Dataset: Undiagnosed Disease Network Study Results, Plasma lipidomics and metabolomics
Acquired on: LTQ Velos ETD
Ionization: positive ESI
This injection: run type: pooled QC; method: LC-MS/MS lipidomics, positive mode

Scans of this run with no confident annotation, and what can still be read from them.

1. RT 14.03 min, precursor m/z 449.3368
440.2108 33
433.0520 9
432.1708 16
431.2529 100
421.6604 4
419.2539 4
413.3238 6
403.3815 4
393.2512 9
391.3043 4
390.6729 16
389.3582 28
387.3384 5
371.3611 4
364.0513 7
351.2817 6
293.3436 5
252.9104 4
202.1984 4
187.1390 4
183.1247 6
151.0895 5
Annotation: Ion formula probably C26H45N2O4+. A better scan would help confirm this. Some main peaks are unassigned, so the spectrum may be mixed.

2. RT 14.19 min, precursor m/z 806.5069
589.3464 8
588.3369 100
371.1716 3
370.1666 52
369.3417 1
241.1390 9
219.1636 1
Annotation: Ion formula probably C48H69N3NaO6+. A better scan would help confirm this.

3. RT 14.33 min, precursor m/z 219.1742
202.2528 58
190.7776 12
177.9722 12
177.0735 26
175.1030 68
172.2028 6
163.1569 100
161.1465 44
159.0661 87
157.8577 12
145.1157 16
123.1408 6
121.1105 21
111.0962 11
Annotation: Ion formula probably C15H23O+. A better scan would help confirm this. Some main peaks are unassigned, so the spectrum may be mixed.

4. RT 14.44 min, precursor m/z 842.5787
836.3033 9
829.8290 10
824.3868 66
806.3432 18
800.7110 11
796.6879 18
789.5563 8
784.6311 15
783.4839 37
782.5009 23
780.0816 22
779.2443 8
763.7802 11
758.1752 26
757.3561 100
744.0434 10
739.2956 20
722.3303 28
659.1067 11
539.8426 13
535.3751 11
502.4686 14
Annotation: Ion formula probably C50H76N5O6+. Another ion of the same compound would help confirm this. Some main peaks are unassigned, so the spectrum may be mixed.

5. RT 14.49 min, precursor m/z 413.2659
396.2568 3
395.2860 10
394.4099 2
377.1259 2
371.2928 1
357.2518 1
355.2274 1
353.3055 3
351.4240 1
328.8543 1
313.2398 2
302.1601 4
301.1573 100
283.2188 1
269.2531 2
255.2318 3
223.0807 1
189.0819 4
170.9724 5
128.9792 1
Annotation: Ion formula probably C24H38NaO4+. Another ion of the same compound would help confirm this. Some main peaks are unassigned, so the spectrum may be mixed.

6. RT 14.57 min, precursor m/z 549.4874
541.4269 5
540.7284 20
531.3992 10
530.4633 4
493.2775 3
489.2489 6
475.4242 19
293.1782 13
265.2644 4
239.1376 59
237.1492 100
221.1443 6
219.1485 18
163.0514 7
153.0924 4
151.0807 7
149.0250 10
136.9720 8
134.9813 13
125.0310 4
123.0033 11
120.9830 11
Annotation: The ion is C35H65O4+. A better scan would help confirm this. Some main peaks are unassigned, so the spectrum may be mixed.

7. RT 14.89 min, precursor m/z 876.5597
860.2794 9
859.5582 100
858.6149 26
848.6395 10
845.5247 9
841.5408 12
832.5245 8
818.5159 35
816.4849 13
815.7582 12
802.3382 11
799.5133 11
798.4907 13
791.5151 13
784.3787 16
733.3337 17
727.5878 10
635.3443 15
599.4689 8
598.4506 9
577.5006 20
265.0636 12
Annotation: Ion formula probably C45H83NO13P+. A better scan would help confirm this. (p = 0.75).
Peaks: 859.5582 C45H82NO12P+• | 818.5159 C42H77NO12P+ loss of C3H6O | 799.5133 C43H76O11P+ loss of C2H7NO2 | 798.4907 C42H73NO11P+ loss of C3H10O2 | 635.3443 C30H54NO11P+• | 599.4689 C38H63O5+ | 598.4506 C30H64NO10+ | 265.0636 C13H14O4P+

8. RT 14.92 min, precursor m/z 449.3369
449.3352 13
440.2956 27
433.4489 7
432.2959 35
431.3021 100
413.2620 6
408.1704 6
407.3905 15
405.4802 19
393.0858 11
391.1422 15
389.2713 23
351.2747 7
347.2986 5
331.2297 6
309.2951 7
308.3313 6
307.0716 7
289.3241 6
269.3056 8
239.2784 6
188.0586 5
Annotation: The ion is C26H45N2O4+. A better scan would help confirm this.

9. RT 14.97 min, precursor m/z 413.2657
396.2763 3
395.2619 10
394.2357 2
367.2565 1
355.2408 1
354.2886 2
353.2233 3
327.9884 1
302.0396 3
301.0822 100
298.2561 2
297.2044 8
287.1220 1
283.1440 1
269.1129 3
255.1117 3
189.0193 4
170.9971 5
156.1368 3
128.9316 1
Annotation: Ion formula probably C24H38NaO4+. Another ion of the same compound would help confirm this. Some main peaks are unassigned, so the spectrum may be mixed.

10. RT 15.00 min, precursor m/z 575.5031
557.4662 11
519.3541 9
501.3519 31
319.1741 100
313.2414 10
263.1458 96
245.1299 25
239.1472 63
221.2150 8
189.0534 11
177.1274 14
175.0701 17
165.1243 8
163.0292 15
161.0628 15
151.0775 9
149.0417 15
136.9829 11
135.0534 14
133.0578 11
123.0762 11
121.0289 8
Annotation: The ion is C37H67O4+. A better scan would help confirm this. Some main peaks are unassigned, so the spectrum may be mixed.

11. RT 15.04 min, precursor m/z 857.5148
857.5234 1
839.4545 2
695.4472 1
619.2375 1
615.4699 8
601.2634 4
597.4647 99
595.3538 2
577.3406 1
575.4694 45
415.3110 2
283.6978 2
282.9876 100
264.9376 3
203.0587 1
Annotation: Ion formula probably C43H79NaO13P+. A better scan would help confirm this. (p = 0.81).
Peaks: 857.5234 precursor | 575.4694 C36H63O5+

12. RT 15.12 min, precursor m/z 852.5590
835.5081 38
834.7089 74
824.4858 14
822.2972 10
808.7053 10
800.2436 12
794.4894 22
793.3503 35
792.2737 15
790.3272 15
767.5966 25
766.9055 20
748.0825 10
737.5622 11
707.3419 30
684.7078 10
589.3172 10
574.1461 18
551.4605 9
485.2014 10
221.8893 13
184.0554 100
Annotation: Ion formula probably C43H83NO13P+. Another ion of the same compound would help confirm this. Some main peaks are unassigned, so the spectrum may be mixed.

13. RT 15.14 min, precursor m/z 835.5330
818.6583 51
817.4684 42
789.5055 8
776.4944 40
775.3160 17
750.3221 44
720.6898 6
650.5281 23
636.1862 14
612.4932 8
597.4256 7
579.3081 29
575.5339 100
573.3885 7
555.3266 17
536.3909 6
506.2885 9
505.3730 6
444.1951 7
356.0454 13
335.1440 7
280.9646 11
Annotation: Ion formula probably C48H76NaO10+. A better scan would help confirm this.

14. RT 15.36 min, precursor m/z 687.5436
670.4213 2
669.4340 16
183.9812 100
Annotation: The ion is C38H76N2O6P+. A better scan would help confirm this.

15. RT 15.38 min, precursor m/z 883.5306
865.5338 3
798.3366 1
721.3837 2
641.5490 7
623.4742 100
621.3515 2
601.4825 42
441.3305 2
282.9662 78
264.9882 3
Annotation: Probably PI 36:3, C45H81O13P, as [M+Na]+. A better scan would help confirm this. (p = 0.75)

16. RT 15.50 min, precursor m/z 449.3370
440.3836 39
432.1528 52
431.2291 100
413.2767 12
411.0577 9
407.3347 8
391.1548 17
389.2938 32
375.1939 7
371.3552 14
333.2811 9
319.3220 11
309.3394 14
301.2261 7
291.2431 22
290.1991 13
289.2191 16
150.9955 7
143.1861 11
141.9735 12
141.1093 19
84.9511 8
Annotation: Ion formula probably C26H45N2O4+. A better scan would help confirm this. Some main peaks are unassigned, so the spectrum may be mixed.

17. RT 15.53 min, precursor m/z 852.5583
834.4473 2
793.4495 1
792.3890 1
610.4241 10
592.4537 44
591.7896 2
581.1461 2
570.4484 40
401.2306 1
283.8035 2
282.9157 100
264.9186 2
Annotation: Ion formula probably C43H83NO13P+. Another ion of the same compound would help confirm this. Some main peaks are unassigned, so the spectrum may be mixed.

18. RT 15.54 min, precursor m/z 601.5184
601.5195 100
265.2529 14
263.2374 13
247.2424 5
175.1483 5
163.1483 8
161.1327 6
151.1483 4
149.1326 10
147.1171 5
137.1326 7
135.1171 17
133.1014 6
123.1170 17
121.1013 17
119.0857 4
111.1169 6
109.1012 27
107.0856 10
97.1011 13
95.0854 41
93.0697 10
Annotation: C39H69O4+; most likely C39H70O5 as [M+H-H2O]+. No structure assigned. (p = 0.84).
Peaks: 601.5195 precursor | 265.2529 C18H33O+ | 263.2374 C18H31O+ | 247.2424 C18H31+ | 175.1483 C13H19+ | 163.1483 C12H19+ | 161.1327 C12H17+ | 151.1483 C11H19+ | 149.1326 C11H17+ | 147.1171 C11H15+ | 137.1326 C10H17+ | 135.1171 C10H15+ | 133.1014 C10H13+ | 123.1170 C9H15+ | 121.1013 C9H13+ | 119.0857 C9H11+ | 111.1169 C8H15+ | 109.1012 C8H13+ | 107.0856 C8H11+ | 97.1011 C7H13+ | 95.0854 C7H11+ | 93.0697 C7H9+

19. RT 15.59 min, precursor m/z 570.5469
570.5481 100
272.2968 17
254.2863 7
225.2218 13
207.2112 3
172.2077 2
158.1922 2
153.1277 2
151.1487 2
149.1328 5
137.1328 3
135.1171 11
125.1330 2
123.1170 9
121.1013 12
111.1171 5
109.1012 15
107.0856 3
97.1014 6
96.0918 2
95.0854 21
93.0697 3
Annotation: By mass alone: 153.1277 C10H17O+, 151.1487 C11H19+, 149.1328 C11H17+, 137.1328 C10H17+, 135.1171 C10H15+, 125.1330 C9H17+, 123.1170 C9H15+, 121.1013 C9H13+, 111.1171 C8H15+, 109.1012 C8H13+, 107.0856 C8H11+, 97.1014 C7H13+, 95.0854 C7H11+, 93.0697 C7H9+. No confident formula. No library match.

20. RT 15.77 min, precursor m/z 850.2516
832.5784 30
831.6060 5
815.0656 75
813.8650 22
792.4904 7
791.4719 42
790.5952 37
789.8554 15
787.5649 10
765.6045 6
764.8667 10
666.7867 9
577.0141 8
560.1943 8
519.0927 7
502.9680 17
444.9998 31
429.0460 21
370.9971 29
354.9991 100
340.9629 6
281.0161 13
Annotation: Reads as siloxane background ion. A better scan would help confirm this. (p = 0.93)

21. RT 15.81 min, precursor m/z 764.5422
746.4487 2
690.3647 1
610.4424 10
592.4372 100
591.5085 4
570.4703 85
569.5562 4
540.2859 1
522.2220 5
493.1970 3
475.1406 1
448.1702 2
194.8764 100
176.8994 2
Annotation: Ion formula probably C40H79NO10P+. A better scan would help confirm this.

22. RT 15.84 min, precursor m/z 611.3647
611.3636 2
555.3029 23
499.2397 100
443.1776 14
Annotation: Ion formula probably C40H52O3P+. Class: Benzene and substituted derivatives. (p = 0.66).
Peaks: 611.3636 precursor | 555.3029 C36H44O3P+ loss of C4H8 | 499.2397 C32H36O3P+ | 443.1776 C28H28O3P+
Chance of each structure for C40H51O3P [M+H]+: CC(C)(C)c1ccc(OP(Oc2ccc(-c3ccccc3)cc2)Oc2ccc(C(C)(C)C)cc2C(C)(C)C)c(C(C)(C)C)c1 (in silico), p=0.10 | none of these, p=0.90
